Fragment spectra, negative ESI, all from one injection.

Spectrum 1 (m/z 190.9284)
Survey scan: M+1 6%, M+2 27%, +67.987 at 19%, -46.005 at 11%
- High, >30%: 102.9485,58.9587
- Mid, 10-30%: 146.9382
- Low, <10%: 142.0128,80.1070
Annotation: Reads as inorganic or metal-containing ion. Estimated probability 0.80. tR 13.7 min. Energy setting: 35.

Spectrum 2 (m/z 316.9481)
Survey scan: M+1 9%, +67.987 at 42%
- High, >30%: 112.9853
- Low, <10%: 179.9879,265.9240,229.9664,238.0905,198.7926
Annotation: Reads as inorganic or metal-containing ion. Estimated probability 0.65. tR 13.7 min. Energy setting: 35.

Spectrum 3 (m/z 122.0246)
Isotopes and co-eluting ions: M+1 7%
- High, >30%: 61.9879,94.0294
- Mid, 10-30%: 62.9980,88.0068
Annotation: Ion formula probably C6H4NO2-. A better scan would help confirm this. Some main peaks are unassigned, so the spectrum may be mixed. tR 13.7 min. Energy setting: 35.

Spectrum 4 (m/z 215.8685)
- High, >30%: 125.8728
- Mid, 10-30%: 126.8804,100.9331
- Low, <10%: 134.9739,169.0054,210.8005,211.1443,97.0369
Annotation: Reads as inorganic or metal-containing ion. Estimated probability 0.80. tR 13.7 min. Energy setting: 35.

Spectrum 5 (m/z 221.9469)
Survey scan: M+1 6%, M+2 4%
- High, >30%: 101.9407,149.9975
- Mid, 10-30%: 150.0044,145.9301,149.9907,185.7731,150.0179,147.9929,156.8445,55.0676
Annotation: Reads as inorganic or metal-containing ion. Estimated probability 0.80. tR 13.7 min. Energy setting: 35.

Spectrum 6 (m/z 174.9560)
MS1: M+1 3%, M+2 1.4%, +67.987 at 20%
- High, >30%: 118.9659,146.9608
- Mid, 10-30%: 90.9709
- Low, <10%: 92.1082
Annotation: Likely calcium adduct ion: CaC3H3O6-. Estimated probability 0.89. tR 13.7 min. Energy setting: 35.

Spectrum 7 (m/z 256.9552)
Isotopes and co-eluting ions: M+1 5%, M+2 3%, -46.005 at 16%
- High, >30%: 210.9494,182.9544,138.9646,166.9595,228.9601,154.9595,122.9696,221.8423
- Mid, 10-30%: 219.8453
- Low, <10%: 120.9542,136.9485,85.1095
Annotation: Reads as inorganic or metal-containing ion. Estimated probability 0.80. tR 13.7 min. Energy setting: 35.

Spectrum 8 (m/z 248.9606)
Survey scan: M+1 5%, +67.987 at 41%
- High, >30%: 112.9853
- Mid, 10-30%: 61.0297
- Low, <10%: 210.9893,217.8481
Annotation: Reads as inorganic or metal-containing ion. Estimated probability 0.65. tR 13.7 min. Energy setting: 35.

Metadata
Organism: Vibrio cholerae
Acquired on: Thermo Fusion Orbitrap
Run details: strain: N16961 background; method: rp neg; material: bacterial cells; sample source: Bacterial origin; factor: mutanat
Study: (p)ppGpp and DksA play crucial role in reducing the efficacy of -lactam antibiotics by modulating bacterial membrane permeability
